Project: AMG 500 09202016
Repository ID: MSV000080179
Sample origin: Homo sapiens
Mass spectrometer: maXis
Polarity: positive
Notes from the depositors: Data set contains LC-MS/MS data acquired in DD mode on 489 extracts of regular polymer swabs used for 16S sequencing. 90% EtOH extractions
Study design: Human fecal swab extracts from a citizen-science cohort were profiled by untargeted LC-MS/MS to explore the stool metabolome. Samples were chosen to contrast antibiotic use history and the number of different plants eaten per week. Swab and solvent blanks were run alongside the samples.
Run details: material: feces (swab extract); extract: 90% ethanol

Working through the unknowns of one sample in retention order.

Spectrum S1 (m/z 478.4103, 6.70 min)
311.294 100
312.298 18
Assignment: Composition C26H56NO6+; not identified further. Some main peaks are unassigned, so the spectrum may be mixed.

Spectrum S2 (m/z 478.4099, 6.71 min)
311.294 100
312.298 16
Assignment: Composition C26H56NO6+; not identified further. Some main peaks are unassigned, so the spectrum may be mixed.

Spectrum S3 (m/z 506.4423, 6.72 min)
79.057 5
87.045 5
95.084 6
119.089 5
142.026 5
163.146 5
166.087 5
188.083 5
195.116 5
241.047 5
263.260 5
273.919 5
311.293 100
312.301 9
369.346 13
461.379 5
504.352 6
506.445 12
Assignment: Small ions: 166.087 C9H12NO2+, 87.045 C4H7O2+. No formula scored well. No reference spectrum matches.

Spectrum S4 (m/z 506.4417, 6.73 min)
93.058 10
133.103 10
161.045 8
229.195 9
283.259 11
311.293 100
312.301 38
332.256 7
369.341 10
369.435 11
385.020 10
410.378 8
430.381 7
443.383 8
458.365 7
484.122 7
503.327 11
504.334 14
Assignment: Small ions: 161.045 C6H9O5+. No formula scored well. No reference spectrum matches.

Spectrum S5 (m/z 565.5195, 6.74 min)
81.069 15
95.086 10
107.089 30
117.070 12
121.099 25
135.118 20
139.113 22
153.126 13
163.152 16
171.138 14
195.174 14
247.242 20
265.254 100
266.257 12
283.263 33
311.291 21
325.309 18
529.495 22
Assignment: Composition C36H69O4+; not identified further.

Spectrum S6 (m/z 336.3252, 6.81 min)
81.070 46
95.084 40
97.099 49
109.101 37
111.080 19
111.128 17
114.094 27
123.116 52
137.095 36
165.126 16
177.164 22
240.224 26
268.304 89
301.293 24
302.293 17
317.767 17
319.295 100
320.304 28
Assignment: Composition C22H42NO+; not identified further.

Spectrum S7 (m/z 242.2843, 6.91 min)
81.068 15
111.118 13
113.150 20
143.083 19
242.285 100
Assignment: Composition C16H36N+; not identified further.

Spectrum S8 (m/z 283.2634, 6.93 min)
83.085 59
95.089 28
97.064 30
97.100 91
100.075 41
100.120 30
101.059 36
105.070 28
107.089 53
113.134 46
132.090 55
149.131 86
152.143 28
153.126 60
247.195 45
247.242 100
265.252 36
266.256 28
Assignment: Composition C18H35O2+; not identified further.

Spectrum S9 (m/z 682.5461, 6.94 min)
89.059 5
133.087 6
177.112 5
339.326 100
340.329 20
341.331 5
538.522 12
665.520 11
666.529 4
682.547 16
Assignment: Likely formula C36H72O10 ([M+NH4]+, ion C36H76NO10+). Estimated probability 0.87.
Assigned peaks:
- m/z 682.547 C36H76NO10+ precursor
- m/z 665.520 C36H73O10+ (NH3 lost)
- m/z 339.326 C22H43O2+
Structure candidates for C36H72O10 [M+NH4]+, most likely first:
- CCCCCCCCCCCCCCCCCCCC(=O)OCCOCCOCCOCCOCCOCCOCCOCCO (in silico) (18%)
- CCCCCCCCC=CCCCCCCCCOCCOCCOCCOCCOCCOCCOCCOCCOCCO (5%)
- not listed (77%)

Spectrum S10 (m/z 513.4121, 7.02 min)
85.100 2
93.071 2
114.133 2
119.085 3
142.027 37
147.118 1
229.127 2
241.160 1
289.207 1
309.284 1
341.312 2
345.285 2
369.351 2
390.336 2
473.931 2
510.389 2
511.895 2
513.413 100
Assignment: Ion formula probably C28H58NaO6+. Another ion of the same compound would help confirm this.

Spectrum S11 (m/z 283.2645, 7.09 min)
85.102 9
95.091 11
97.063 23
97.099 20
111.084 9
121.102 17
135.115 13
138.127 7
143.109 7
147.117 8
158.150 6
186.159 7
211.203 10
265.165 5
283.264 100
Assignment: Ion formula probably C18H35O2+. A better scan would help confirm this.

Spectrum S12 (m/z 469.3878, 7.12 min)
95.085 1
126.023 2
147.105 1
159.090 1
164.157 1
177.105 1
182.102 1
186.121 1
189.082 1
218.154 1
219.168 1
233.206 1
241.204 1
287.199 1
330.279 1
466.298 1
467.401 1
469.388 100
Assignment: Ion formula probably C26H54NaO5+. Another ion of the same compound would help confirm this.

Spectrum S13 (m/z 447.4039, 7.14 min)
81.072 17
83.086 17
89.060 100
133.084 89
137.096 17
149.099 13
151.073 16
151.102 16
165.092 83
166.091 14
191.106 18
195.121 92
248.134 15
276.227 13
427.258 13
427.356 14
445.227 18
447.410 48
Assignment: Ion formula probably C26H55O5+.

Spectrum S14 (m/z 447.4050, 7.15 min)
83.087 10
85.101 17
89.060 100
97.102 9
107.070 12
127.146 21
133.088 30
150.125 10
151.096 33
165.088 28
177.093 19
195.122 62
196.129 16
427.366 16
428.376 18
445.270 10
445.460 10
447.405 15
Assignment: Likely formula C26H54O5 ([M+H]+, ion C26H55O5+). A better scan would help confirm this. Estimated probability 0.88.
Assigned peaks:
- m/z 447.405 C26H55O5+ precursor
- m/z 195.122 C8H19O5+
- m/z 151.096 C6H15O4+
- m/z 107.070 C4H11O3+
- m/z 97.102 C7H13+
- m/z 85.101 C6H13+
Structure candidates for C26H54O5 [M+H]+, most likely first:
- 2-[2-[2-(2-octadecoxyethoxy)ethoxy]ethoxy]ethanol, CCCCCCCCCCCCCCCCCCOCCOCCOCCOCCO (40%)
- not listed (60%)

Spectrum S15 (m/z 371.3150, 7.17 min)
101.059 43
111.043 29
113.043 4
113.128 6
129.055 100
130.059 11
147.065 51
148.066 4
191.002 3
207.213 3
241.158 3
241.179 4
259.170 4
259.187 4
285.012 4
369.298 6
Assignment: Tentatively 2-(2-hydroxyethoxy)ethyl (Z)-octadec-9-enoate, CCCCCCCCC=CCCCCCCCC(=O)OCCOCCO or a related isomer (C22H42O4, [M+H]+). Class: Fatty Acyls. A better scan would help confirm this. Estimated probability 0.52.
Assigned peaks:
- m/z 147.065 C6H11O4+
- m/z 129.055 C6H9O3+
- m/z 101.059 C5H9O2+
Structure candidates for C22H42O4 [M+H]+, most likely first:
- 2-(2-hydroxyethoxy)ethyl (Z)-octadec-9-enoate, CCCCCCCCC=CCCCCCCCC(=O)OCCOCCO (52%)
- not listed (48%)
